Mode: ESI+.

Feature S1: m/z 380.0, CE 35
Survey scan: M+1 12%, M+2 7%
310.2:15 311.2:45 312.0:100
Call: Likely inorganic or metal-containing ion. A better scan would help confirm this. Estimated probability 0.78. Elutes at 647 s.

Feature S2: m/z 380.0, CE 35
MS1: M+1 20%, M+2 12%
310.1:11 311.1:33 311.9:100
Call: Likely inorganic or metal-containing ion. A better scan would help confirm this. Estimated probability 0.78. Elutes at 651 s.

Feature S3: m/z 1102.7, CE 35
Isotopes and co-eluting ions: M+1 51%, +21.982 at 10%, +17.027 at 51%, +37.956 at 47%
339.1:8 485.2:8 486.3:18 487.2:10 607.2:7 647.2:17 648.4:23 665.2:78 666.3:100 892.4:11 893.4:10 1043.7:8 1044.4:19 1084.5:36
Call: Best ion formula, uncertain: C56H100N3O18+. This spectrum alone may not be enough to confirm it. Elutes at 663 s.

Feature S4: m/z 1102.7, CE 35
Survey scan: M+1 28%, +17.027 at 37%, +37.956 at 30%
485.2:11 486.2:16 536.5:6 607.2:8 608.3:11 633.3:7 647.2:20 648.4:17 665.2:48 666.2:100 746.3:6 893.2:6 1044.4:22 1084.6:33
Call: Best ion formula, uncertain: C56H100N3O18+. This spectrum alone may not be enough to confirm it. Estimated probability 0.60. Elutes at 703 s.

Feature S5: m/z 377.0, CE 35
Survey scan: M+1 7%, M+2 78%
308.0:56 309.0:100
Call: Likely inorganic or metal-containing ion. A better scan would help confirm this. Estimated probability 0.78. Elutes at 713 s.

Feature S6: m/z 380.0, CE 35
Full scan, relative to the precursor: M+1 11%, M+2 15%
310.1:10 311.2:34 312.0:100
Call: Likely inorganic or metal-containing ion. A better scan would help confirm this. Estimated probability 0.78. Elutes at 735 s.

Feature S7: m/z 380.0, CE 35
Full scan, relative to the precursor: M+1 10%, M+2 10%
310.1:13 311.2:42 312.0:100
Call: Likely inorganic or metal-containing ion. A better scan would help confirm this. Estimated probability 0.78. Elutes at 746 s.

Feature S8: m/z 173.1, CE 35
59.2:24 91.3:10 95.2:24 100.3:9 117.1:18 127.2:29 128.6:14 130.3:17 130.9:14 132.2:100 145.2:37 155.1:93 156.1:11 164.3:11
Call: Best ion formula, uncertain: C8H17N2O2+. This spectrum alone may not be enough to confirm it. The spectrum may be mixed. Elutes at 748 s.

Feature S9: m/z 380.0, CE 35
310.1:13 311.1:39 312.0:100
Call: Likely inorganic or metal-containing ion. A better scan would help confirm this. Estimated probability 0.78. The spectrum may be mixed. Elutes at 749 s.

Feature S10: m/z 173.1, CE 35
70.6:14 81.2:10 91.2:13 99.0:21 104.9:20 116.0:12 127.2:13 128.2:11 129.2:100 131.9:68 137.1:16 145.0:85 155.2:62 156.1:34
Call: Best ion formula, uncertain: C8H17N2O2+. This spectrum alone may not be enough to confirm it. The spectrum may be mixed. Elutes at 750 s.

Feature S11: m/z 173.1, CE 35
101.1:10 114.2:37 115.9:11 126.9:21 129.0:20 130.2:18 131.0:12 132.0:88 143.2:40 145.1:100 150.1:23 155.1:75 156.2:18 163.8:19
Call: Best ion formula, uncertain: C8H17N2O2+. This spectrum alone may not be enough to confirm it. Elutes at 752 s.

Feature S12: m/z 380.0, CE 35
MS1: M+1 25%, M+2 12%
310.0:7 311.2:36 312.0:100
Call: Likely inorganic or metal-containing ion. A better scan would help confirm this. Estimated probability 0.78. Elutes at 754 s.

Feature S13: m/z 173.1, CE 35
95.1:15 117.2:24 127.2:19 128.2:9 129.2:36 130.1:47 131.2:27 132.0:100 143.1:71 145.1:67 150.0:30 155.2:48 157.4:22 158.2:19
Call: Best ion formula, uncertain: C8H17N2O2+. This spectrum alone may not be enough to confirm it. The spectrum may be mixed. Elutes at 755 s.

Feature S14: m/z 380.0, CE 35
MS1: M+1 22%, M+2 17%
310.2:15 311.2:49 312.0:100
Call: Likely inorganic or metal-containing ion. A better scan would help confirm this. Estimated probability 0.78. Elutes at 756 s.

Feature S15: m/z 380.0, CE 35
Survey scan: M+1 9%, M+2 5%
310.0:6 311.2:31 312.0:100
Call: Likely inorganic or metal-containing ion. A better scan would help confirm this. Estimated probability 0.78. Elutes at 759 s.

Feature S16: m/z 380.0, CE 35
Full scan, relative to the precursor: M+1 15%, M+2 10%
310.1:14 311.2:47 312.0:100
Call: Likely inorganic or metal-containing ion. A better scan would help confirm this. Estimated probability 0.78. Elutes at 761 s.

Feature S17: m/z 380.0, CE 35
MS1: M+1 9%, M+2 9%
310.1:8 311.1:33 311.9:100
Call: Likely inorganic or metal-containing ion. A better scan would help confirm this. Estimated probability 0.78. Elutes at 763 s.

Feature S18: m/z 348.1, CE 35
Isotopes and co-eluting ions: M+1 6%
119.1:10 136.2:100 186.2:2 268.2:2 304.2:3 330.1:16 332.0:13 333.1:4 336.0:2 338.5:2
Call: Best ion formula, uncertain: C10H15N5O7P+. This spectrum alone may not be enough to confirm it. Elutes at 763 s.

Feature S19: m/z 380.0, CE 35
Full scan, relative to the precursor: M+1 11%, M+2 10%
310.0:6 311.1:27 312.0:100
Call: Likely inorganic or metal-containing ion. A better scan would help confirm this. Estimated probability 0.78. Elutes at 765 s.

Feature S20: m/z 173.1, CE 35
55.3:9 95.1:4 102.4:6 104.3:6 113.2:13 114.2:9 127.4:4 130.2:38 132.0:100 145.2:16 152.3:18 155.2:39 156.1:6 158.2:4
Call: Best ion formula, uncertain: C8H17N2O2+. This spectrum alone may not be enough to confirm it. The spectrum may be mixed. Elutes at 766 s.

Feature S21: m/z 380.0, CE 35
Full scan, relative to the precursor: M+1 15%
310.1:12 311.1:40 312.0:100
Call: Likely inorganic or metal-containing ion. A better scan would help confirm this. Estimated probability 0.78. Elutes at 766 s.

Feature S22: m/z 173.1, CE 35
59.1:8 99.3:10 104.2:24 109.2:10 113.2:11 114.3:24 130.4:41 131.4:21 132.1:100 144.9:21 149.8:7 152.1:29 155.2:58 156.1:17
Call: Best ion formula, uncertain: C8H17N2O2+. This spectrum alone may not be enough to confirm it. The spectrum may be mixed. Elutes at 768 s.

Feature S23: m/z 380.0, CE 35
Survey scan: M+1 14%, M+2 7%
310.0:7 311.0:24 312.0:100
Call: Likely inorganic or metal-containing ion. A better scan would help confirm this. Estimated probability 0.78. Elutes at 768 s.

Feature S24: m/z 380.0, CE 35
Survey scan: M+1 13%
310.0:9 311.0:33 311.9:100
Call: Likely inorganic or metal-containing ion. A better scan would help confirm this. Estimated probability 0.78. Elutes at 770 s.

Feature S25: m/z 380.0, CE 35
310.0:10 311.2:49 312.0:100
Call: Likely inorganic or metal-containing ion. A better scan would help confirm this. Estimated probability 0.78. The spectrum may be mixed. Elutes at 773 s.

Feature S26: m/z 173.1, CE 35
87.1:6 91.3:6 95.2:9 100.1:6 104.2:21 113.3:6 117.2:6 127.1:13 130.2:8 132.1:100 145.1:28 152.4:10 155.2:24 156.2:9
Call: Best ion formula, uncertain: C8H17N2O2+. This spectrum alone may not be enough to confirm it. Elutes at 774 s.

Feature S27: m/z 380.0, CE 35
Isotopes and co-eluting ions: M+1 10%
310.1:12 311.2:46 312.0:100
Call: Likely inorganic or metal-containing ion. A better scan would help confirm this. Estimated probability 0.78. Elutes at 777 s.

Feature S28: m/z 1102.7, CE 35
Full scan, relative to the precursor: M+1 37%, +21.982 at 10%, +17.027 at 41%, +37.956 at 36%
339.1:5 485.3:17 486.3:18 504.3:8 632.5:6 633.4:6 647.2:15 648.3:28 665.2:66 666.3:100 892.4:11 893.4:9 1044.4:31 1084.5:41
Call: Tentatively Aureobasidin A, CCC(C)C1NC(=O)C2CCCN2C(=O)C(Cc2ccccc2)N(C)C(=O)C(Cc2ccccc2)NC(=O)C(C(C)C)N(C)C(=O)C(C(C)CC)OC(=O)C(C(C)(C)O)N(C)C(=O)C(CC(C)C)NC(=O)C(C(C)C)N(C)C1=O or a related isomer (C60H92N8O11, [M+H]+). The selected precursor is its M+1 isotope peak. Estimated probability 0.52. Elutes at 790 s.

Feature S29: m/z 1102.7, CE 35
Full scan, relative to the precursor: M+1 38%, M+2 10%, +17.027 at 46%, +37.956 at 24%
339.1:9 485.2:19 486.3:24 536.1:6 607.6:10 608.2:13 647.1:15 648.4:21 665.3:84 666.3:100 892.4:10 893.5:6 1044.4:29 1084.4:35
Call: Tentatively Aureobasidin A, CCC(C)C1NC(=O)C2CCCN2C(=O)C(Cc2ccccc2)N(C)C(=O)C(Cc2ccccc2)NC(=O)C(C(C)C)N(C)C(=O)C(C(C)CC)OC(=O)C(C(C)(C)O)N(C)C(=O)C(CC(C)C)NC(=O)C(C(C)C)N(C)C1=O or a related isomer (C60H92N8O11, [M+H]+). The selected precursor is its M+1 isotope peak. Estimated probability 0.52. Elutes at 791 s.

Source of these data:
Organism listed for the study: Spinacia oleracea
Acquired on: LTQ-FT (Thermo Fisher Scientific)
This injection: organism: Spinacia oleracea; treatment: normal film; tissue: leaf; cultivar: Kurohaminstarland
Accession: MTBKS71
